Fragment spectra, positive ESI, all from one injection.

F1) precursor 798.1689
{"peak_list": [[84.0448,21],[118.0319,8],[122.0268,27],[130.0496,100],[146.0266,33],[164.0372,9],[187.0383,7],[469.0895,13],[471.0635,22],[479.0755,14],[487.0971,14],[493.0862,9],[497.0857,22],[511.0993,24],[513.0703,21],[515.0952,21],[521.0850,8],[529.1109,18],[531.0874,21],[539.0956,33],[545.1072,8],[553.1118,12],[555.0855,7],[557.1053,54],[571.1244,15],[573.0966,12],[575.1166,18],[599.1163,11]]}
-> Best ion formula, uncertain: C37H36NO17S+. Elutes at 52.1 min.
Assigned peaks: m/z 84.0448 C4H6NO+ | m/z 118.0319 C4H8NOS+ | m/z 122.0268 C3H8NO2S+ | m/z 130.0496 C5H8NO3+ | m/z 146.0266 C5H8NO2S+ | m/z 164.0372 C5H10NO3S+ | m/z 187.0383 C11H7O3+ | m/z 469.0895 C27H17O8+ | m/z 493.0862 C15H25O16S+ | m/z 511.0993 C29H19O9+ | m/z 513.0703 C21H21O13S+ | m/z 515.0952 C28H19O10+ | m/z 521.0850 C30H17O9+ | m/z 529.1109 C29H21O10+ | m/z 555.0855 C34H19O6S+ | m/z 573.0966 C34H21O7S+

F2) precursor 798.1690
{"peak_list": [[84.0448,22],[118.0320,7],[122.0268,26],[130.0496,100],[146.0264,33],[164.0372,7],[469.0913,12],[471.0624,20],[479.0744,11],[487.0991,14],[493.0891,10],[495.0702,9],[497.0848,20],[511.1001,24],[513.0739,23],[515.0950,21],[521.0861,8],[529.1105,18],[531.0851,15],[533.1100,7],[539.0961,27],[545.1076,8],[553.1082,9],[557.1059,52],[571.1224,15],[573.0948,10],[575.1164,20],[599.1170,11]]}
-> Best ion formula, uncertain: C37H36NO17S+. Elutes at 52.2 min.
Assigned peaks: m/z 84.0448 C4H6NO+ | m/z 118.0320 C4H8NOS+ | m/z 122.0268 C3H8NO2S+ | m/z 130.0496 C5H8NO3+ | m/z 146.0264 C5H8NO2S+ | m/z 164.0372 C5H10NO3S+ | m/z 479.0744 C28H15O8+ | m/z 487.0991 C27H19O9+ | m/z 493.0891 C29H17O8+ | m/z 497.0848 C28H17O9+ | m/z 511.1001 C29H19O9+ | m/z 515.0950 C28H19O10+ | m/z 529.1105 C29H21O10+

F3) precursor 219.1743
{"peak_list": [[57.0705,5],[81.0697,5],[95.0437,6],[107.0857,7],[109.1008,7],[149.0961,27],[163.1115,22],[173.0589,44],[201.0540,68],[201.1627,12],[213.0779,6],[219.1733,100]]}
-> C15H23O+; most likely C15H22O as [M+H]+. No structure assigned. Elutes at 52.1 min.

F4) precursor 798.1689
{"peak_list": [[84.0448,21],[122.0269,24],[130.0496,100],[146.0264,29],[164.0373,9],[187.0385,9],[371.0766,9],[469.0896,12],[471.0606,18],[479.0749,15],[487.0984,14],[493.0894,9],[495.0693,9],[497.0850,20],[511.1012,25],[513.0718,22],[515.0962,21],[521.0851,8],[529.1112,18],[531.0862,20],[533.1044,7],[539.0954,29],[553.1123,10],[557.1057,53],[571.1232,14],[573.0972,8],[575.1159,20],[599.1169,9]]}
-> Best ion formula, uncertain: C37H36NO17S+. Elutes at 52.1 min.
Assigned peaks: m/z 84.0448 C4H6NO+ | m/z 122.0269 C3H8NO2S+ | m/z 130.0496 C5H8NO3+ | m/z 146.0264 C5H8NO2S+ | m/z 164.0373 C5H10NO3S+ | m/z 187.0385 C11H7O3+ | m/z 469.0896 C27H17O8+ | m/z 479.0749 C28H15O8+ | m/z 493.0894 C29H17O8+ | m/z 495.0693 C28H15O9+ | m/z 497.0850 C28H17O9+ | m/z 529.1112 C29H21O10+ | m/z 533.1044 C28H21O11+ | m/z 573.0972 C34H21O7S+

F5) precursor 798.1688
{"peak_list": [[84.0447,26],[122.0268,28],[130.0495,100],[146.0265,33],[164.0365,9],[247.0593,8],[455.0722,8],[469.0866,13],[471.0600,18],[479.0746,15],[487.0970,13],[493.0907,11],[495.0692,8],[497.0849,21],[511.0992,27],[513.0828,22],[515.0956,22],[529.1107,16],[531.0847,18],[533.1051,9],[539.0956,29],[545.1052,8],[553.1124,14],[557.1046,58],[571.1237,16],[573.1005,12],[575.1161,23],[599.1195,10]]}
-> Best ion formula, uncertain: C37H36NO17S+. Elutes at 52.2 min.
Assigned peaks: m/z 84.0447 C4H6NO+ | m/z 122.0268 C3H8NO2S+ | m/z 130.0495 C5H8NO3+ | m/z 146.0265 C5H8NO2S+ | m/z 164.0365 C5H10NO3S+ | m/z 247.0593 C13H11O5+ | m/z 479.0746 C28H15O8+ | m/z 495.0692 C28H15O9+ | m/z 497.0849 C28H17O9+ | m/z 511.0992 C29H19O9+ | m/z 515.0956 C28H19O10+ | m/z 529.1107 C29H21O10+ | m/z 533.1051 C28H21O11+ | m/z 545.1052 C29H21O11+

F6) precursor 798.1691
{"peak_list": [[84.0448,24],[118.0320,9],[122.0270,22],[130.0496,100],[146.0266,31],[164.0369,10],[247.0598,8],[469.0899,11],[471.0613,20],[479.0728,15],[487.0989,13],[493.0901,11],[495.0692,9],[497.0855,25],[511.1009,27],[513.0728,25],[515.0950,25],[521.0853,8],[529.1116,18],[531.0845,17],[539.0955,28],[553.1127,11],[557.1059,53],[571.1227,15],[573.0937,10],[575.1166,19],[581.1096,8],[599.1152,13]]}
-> Best ion formula, uncertain: C37H36NO17S+. Elutes at 52.1 min.
Assigned peaks: m/z 84.0448 C4H6NO+ | m/z 118.0320 C4H8NOS+ | m/z 122.0270 C3H8NO2S+ | m/z 130.0496 C5H8NO3+ | m/z 146.0266 C5H8NO2S+ | m/z 164.0369 C5H10NO3S+ | m/z 247.0598 C13H11O5+ | m/z 469.0899 C27H17O8+ | m/z 479.0728 C28H15O8+ | m/z 487.0989 C27H19O9+ | m/z 493.0901 C29H17O8+ | m/z 495.0692 C28H15O9+ | m/z 515.0950 C28H19O10+

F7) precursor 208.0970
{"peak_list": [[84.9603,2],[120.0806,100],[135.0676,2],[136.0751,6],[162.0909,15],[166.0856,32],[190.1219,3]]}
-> [M+H]+ of C11H13NO3; best candidate, uncertain: N-acetylphenylalanine, CC(=O)NC(Cc1ccccc1)C(=O)O. Elutes at 52.3 min.
Chance of each structure for C11H13NO3 [M+H]+: N-acetylphenylalanine, CC(=O)NC(Cc1ccccc1)C(=O)O 61% | not listed 39%
Assigned peaks: m/z 120.0806 C8H10N+ loss of C3H4O3 | m/z 136.0751 C8H10NO+ loss of C3H4O2 | m/z 162.0909 C10H12NO+ loss of CH2O2 | m/z 166.0856 C9H12NO2+ loss of C2H2O

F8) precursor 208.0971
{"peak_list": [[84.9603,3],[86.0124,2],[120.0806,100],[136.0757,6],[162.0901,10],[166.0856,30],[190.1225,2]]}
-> [M+H]+ of C11H13NO3; best candidate, uncertain: N-acetylphenylalanine, CC(=O)NC(Cc1ccccc1)C(=O)O. Likely class: Carboxylic acids and derivatives. Elutes at 52.3 min.
Chance of each structure for C11H13NO3 [M+H]+: N-acetylphenylalanine, CC(=O)NC(Cc1ccccc1)C(=O)O 61% | not listed 39%
Assigned peaks: m/z 120.0806 C8H10N+ loss of C3H4O3 | m/z 136.0757 C8H10NO+ loss of C3H4O2 | m/z 162.0901 C10H12NO+ loss of CH2O2 | m/z 166.0856 C9H12NO2+ loss of C2H2O

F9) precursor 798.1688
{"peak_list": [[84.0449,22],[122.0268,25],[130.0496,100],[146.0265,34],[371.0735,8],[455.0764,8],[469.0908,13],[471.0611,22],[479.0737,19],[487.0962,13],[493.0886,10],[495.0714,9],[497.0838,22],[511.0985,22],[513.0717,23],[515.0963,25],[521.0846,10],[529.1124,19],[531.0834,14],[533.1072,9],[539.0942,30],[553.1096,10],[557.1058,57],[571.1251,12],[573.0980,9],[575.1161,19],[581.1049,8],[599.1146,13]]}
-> Best ion formula, uncertain: C37H36NO17S+. Elutes at 52.2 min.
Assigned peaks: m/z 84.0449 C4H6NO+ | m/z 122.0268 C3H8NO2S+ | m/z 130.0496 C5H8NO3+ | m/z 146.0265 C5H8NO2S+ | m/z 479.0737 C28H15O8+ | m/z 493.0886 C29H17O8+ | m/z 497.0838 C28H17O9+ | m/z 511.0985 C29H19O9+ | m/z 521.0846 C30H17O9+ | m/z 581.1049 C32H21O11+

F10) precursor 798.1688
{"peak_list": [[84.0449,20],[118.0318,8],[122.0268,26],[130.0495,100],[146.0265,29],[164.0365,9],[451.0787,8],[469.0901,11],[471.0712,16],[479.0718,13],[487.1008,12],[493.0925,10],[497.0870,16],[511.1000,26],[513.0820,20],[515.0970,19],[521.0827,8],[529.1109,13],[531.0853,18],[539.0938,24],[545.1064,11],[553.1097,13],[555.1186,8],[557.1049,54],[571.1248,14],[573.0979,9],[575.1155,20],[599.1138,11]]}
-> Best ion formula, uncertain: C37H36NO17S+. Elutes at 52.2 min.
Assigned peaks: m/z 84.0449 C4H6NO+ | m/z 118.0318 C4H8NOS+ | m/z 122.0268 C3H8NO2S+ | m/z 130.0495 C5H8NO3+ | m/z 146.0265 C5H8NO2S+ | m/z 164.0365 C5H10NO3S+ | m/z 451.0787 C27H15O7+ | m/z 469.0901 C27H17O8+ | m/z 487.1008 C27H19O9+ | m/z 511.1000 C29H19O9+ | m/z 529.1109 C29H21O10+

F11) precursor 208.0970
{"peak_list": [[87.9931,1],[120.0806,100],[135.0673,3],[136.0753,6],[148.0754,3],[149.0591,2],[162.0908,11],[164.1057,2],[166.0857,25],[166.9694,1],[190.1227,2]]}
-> [M+H]+ of C11H13NO3; best candidate, uncertain: N-acetylphenylalanine, CC(=O)NC(Cc1ccccc1)C(=O)O. Elutes at 52.2 min.
Chance of each structure for C11H13NO3 [M+H]+: N-acetylphenylalanine, CC(=O)NC(Cc1ccccc1)C(=O)O 61% | not listed 39%
Assigned peaks: m/z 120.0806 C8H10N+ loss of C3H4O3 | m/z 136.0753 C8H10NO+ loss of C3H4O2 | m/z 162.0908 C10H12NO+ loss of CH2O2 | m/z 166.0857 C9H12NO2+ loss of C2H2O

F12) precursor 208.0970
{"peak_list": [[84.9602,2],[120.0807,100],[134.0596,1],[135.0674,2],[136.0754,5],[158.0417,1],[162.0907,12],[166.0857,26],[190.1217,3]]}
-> [M+H]+ of C11H13NO3; best candidate, uncertain: N-acetylphenylalanine, CC(=O)NC(Cc1ccccc1)C(=O)O. Likely class: Carboxylic acids and derivatives. Elutes at 52.1 min.
Chance of each structure for C11H13NO3 [M+H]+: N-acetylphenylalanine, CC(=O)NC(Cc1ccccc1)C(=O)O 61% | not listed 39%
Assigned peaks: m/z 120.0807 C8H10N+ loss of C3H4O3 | m/z 136.0754 C8H10NO+ loss of C3H4O2 | m/z 162.0907 C10H12NO+ loss of CH2O2 | m/z 166.0857 C9H12NO2+ loss of C2H2O

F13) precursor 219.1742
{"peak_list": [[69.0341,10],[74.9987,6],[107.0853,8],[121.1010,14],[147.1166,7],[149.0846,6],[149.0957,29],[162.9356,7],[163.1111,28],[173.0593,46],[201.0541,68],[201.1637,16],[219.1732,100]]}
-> C15H23O+; most likely C15H22O as [M+H]+. No structure assigned. Elutes at 52.1 min.

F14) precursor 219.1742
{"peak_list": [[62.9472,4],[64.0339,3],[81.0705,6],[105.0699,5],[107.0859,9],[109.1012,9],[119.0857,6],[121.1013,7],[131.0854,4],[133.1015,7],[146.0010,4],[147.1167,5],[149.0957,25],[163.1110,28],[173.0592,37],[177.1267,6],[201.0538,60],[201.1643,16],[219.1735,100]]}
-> C15H23O+; most likely C15H22O as [M+H]+. No structure assigned. Elutes at 52.1 min.
Chance of each structure for C15H22O [M+H]+: Aristolone, CC1CCCC2=CC(=O)C3C(C3(C)C)C21C 6% | 2,2,7,7-tetramethyltricyclo[6.2.1.01,6]undec-5-en-9-one, CC1(C)C2=CCCC(C)(C)C23CC(=O)C1C3 4% | not listed 90%
Assigned peaks: m/z 81.0705 C6H9+ | m/z 105.0699 C8H9+ | m/z 107.0859 C8H11+ | m/z 109.1012 C8H13+ | m/z 119.0857 C9H11+ | m/z 121.1013 C9H13+ loss of C6H10O | m/z 131.0854 C10H11+ loss of C5H12O | m/z 133.1015 C10H13+ loss of C5H10O | m/z 147.1167 C11H15+ loss of C4H8O | m/z 149.0957 C10H13O+ loss of C5H10 | m/z 163.1110 C11H15O+ loss of C4H8 | m/z 177.1267 C12H17O+ loss of C3H6 | m/z 201.1643 C15H21+ loss of H2O | m/z 219.1735 C15H23O+ precursor

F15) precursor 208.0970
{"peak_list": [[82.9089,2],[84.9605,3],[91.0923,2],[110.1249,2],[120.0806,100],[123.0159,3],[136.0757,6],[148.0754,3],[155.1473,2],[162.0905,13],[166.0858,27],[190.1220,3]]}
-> [M+H]+ of C11H13NO3; best candidate, uncertain: N-acetylphenylalanine, CC(=O)NC(Cc1ccccc1)C(=O)O. Likely class: Carboxylic acids and derivatives. Elutes at 52.3 min.
Chance of each structure for C11H13NO3 [M+H]+: N-acetylphenylalanine, CC(=O)NC(Cc1ccccc1)C(=O)O 61% | not listed 39%
Assigned peaks: m/z 120.0806 C8H10N+ loss of C3H4O3 | m/z 136.0757 C8H10NO+ loss of C3H4O2 | m/z 162.0905 C10H12NO+ loss of CH2O2 | m/z 166.0858 C9H12NO2+ loss of C2H2O

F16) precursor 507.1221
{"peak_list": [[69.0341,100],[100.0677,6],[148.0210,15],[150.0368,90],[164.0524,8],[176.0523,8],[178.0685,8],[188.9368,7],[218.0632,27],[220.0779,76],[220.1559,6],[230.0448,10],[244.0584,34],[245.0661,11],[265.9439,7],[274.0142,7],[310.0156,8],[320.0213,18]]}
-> Low-mass fragments fit 69.0341 C4H5O+. Candidate ion formulas, none certain: C26H23N2O7S+ (score 0.08, explains 90%). Elutes at 52.1 min.

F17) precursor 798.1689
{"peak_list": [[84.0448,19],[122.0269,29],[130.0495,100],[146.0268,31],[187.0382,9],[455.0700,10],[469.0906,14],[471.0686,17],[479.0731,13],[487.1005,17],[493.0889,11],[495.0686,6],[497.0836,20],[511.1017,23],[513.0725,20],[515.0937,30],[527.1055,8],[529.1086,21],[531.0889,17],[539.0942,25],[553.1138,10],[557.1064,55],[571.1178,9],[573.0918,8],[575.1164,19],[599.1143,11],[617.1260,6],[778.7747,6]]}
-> Best ion formula, uncertain: C37H36NO17S+. Elutes at 52.3 min.
Assigned peaks: m/z 84.0448 C4H6NO+ | m/z 122.0269 C3H8NO2S+ | m/z 130.0495 C5H8NO3+ | m/z 146.0268 C5H8NO2S+ | m/z 187.0382 C11H7O3+ | m/z 455.0700 C12H23O16S+ | m/z 469.0906 C27H17O8+ | m/z 471.0686 C26H15O9+ | m/z 479.0731 C28H15O8+ | m/z 487.1005 C27H19O9+ | m/z 493.0889 C29H17O8+ | m/z 495.0686 C28H15O9+ | m/z 497.0836 C28H17O9+ | m/z 515.0937 C28H19O10+ | m/z 527.1055 C19H27O15S+ | m/z 531.0889 C28H19O11+ | m/z 571.1178 C35H23O6S+

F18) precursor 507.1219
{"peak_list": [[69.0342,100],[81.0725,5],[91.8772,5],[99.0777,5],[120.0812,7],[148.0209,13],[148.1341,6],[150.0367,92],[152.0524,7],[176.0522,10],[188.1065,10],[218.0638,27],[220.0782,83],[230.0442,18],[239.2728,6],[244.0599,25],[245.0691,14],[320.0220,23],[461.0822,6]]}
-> Low-mass fragments fit 120.0812 C8H10N+, 69.0342 C4H5O+. Elutes at 52.2 min.

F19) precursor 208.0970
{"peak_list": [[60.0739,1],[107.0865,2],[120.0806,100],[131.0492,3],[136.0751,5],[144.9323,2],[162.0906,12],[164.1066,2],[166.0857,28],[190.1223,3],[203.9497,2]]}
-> [M+H]+ of C11H13NO3; best candidate, uncertain: N-acetylphenylalanine, CC(=O)NC(Cc1ccccc1)C(=O)O. Likely class: Carboxylic acids and derivatives. Elutes at 52.2 min.
Chance of each structure for C11H13NO3 [M+H]+: N-acetylphenylalanine, CC(=O)NC(Cc1ccccc1)C(=O)O 61% | not listed 39%
Assigned peaks: m/z 120.0806 C8H10N+ loss of C3H4O3 | m/z 136.0751 C8H10NO+ loss of C3H4O2 | m/z 162.0906 C10H12NO+ loss of CH2O2 | m/z 166.0857 C9H12NO2+ loss of C2H2O

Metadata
Species: Streptomyces coelicolor
MS platform: Diones UltiMate 3000
Preparation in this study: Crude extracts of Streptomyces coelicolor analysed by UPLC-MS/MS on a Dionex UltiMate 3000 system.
Title: Streptomyces data August 2019
